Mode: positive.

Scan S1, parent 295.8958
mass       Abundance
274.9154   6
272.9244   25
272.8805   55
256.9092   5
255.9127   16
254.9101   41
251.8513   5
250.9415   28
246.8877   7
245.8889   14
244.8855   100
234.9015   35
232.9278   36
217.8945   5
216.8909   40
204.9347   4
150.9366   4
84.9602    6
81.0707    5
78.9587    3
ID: Reads as inorganic or metal-containing ion. Confidence 0.80. RT = 93 s

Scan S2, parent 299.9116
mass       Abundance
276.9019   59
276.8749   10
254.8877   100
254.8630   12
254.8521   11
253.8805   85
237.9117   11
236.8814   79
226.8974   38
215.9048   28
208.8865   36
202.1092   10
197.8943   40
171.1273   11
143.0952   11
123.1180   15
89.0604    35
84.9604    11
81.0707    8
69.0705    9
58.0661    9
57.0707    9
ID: Reads as inorganic or metal-containing ion. Confidence 0.80. RT = 105 s

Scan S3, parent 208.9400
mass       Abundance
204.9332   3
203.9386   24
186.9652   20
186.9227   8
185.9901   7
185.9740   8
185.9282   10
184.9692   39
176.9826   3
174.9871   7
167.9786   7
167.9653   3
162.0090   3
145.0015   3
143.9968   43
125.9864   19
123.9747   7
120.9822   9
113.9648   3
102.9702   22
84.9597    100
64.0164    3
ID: Reads as inorganic or metal-containing ion. A better scan would help confirm this. Confidence 0.76. RT = 101 s

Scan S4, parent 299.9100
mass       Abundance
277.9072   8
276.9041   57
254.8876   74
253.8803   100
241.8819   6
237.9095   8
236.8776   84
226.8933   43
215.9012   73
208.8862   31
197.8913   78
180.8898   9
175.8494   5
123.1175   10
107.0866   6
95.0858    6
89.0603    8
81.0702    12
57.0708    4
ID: Reads as inorganic or metal-containing ion. Confidence 0.80. RT = 154 s

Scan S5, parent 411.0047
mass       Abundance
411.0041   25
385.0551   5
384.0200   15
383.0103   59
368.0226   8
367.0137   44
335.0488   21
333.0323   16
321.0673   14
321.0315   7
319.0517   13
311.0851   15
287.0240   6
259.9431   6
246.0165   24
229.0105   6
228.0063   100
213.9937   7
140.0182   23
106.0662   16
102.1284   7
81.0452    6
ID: Mass differences fit CO to 383.0103, CO2 to 367.0137. RT = 179 s

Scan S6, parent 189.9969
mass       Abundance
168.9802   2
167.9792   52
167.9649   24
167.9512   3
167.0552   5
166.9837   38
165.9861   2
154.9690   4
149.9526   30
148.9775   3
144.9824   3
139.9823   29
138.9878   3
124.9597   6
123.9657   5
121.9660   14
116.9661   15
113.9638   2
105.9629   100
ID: Reads as inorganic or metal-containing ion. Confidence 0.80. RT = 143 s

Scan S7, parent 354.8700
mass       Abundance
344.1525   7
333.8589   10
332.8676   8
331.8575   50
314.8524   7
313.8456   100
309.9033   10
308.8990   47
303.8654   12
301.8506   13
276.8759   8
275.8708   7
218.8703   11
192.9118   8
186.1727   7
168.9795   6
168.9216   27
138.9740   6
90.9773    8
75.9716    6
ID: Reads as inorganic or metal-containing ion. Confidence 0.80. RT = 243 s

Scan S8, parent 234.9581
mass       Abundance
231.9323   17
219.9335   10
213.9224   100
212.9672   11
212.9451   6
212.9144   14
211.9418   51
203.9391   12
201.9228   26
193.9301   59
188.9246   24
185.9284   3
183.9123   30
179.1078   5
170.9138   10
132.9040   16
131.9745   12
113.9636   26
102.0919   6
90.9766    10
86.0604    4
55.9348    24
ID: Reads as inorganic or metal-containing ion. Confidence 0.80. RT = 103 s

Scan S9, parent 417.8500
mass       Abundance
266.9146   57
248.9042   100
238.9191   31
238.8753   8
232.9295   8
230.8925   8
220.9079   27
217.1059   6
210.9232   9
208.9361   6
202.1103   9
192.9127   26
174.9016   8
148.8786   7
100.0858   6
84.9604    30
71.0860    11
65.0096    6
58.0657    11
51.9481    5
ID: Reads as inorganic or metal-containing ion. Confidence 0.80. RT = 147 s

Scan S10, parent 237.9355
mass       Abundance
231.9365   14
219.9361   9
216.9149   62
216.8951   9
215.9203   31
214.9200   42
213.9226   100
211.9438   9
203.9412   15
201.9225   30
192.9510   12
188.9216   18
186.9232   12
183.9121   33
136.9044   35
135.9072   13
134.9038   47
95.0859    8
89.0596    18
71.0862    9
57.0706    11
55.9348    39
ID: Not annotated. RT = 80 s

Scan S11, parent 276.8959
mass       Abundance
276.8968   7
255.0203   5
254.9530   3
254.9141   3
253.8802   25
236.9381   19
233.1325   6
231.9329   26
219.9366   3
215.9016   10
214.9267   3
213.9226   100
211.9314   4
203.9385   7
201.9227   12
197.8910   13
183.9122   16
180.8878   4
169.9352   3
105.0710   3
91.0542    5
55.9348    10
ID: Reads as inorganic or metal-containing ion. Confidence 0.80. RT = 137 s

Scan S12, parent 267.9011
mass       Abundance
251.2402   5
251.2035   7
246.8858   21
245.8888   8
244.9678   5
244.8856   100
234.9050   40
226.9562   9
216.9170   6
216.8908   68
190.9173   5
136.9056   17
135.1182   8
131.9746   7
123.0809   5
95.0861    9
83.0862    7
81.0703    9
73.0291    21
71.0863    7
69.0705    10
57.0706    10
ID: Reads as inorganic or metal-containing ion. Confidence 0.80. RT = 139 s

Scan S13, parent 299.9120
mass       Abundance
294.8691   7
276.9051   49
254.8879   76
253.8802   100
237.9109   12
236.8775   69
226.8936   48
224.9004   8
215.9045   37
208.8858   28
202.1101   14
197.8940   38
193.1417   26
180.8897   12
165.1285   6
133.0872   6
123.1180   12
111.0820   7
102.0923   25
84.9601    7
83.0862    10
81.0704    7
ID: Not annotated. RT = 133 s

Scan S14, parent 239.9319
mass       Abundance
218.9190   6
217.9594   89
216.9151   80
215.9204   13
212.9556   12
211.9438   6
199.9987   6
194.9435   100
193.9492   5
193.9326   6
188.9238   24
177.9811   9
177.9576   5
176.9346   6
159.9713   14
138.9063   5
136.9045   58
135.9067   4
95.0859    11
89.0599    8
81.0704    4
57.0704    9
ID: Reads as inorganic or metal-containing ion. Confidence 0.80. RT = 95 s

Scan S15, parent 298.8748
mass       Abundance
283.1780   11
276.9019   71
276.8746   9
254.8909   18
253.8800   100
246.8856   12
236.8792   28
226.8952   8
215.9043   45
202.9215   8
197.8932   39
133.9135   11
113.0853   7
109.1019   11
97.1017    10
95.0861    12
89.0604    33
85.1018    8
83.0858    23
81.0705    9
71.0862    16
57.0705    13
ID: Unknown. RT = 38 s

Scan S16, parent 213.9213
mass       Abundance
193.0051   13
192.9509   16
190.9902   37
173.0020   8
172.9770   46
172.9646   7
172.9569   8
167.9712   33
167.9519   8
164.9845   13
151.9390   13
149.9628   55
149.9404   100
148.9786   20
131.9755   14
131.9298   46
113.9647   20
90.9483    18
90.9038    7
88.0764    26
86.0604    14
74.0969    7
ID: Reads as inorganic or metal-containing ion. Confidence 0.80. RT = 103 s

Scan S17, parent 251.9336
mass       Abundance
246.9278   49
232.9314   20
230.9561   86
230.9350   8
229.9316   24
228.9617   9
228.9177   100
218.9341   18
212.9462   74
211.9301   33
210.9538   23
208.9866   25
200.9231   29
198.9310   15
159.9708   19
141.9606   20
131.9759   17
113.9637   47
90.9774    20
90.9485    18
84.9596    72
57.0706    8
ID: No confident match or formula. RT = 14 s

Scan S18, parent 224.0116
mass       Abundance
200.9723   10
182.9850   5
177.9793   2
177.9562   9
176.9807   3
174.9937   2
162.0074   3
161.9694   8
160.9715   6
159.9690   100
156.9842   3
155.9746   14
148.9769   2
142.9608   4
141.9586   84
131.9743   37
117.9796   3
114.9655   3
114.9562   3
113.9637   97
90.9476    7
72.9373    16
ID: Reads as inorganic or metal-containing ion. Confidence 0.80. RT = 174 s

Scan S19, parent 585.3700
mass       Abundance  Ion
571.9593   7
284.1876   8
202.1091   14         C12H14N2O+•
177.8477   6
145.1342   6          C7H17N2O+
140.1280   5
102.0913   100        C5H12NO+
97.9070    6
85.0226    5
84.0812    8          C5H10N+
ID: Ion formula probably C30H53N2O9+. Confidence 0.69. RT = 100 s.
Ranked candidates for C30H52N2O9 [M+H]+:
CC1(C)CC(OC(=O)CCC(=O)OC2CC(C)(C)N(CCOC(=O)CCC(=O)O)C(C)(C)C2)CC(C)(C)N1CCO (in silico), p=0.10
something else, p=0.90

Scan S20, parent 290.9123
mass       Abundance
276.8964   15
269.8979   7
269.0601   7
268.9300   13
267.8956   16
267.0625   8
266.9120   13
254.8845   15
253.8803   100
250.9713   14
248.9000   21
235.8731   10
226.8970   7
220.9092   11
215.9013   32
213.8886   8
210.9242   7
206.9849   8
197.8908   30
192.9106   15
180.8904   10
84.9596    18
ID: Reads as inorganic or metal-containing ion. Confidence 0.80. RT = 18 s

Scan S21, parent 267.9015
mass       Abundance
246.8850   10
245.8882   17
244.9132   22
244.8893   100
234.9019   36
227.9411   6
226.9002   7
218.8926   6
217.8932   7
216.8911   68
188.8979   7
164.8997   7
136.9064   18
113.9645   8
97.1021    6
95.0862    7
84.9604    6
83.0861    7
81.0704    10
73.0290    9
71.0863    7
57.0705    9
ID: Reads as inorganic or metal-containing ion. Confidence 0.80. RT = 109 s

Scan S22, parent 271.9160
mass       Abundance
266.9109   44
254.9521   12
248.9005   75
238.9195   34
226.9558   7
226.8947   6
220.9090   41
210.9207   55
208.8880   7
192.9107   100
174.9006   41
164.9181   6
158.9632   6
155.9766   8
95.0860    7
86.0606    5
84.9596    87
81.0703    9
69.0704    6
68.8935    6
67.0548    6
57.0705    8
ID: Reads as inorganic or metal-containing ion. Confidence 0.80. RT = 232 s

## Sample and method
Acquired on: Q Exactive
Method: C18 RP-UHPLC, positive mode, Q Exactive
Run type: blank
Project: ONR HumanStudy
Keywords: Sleep
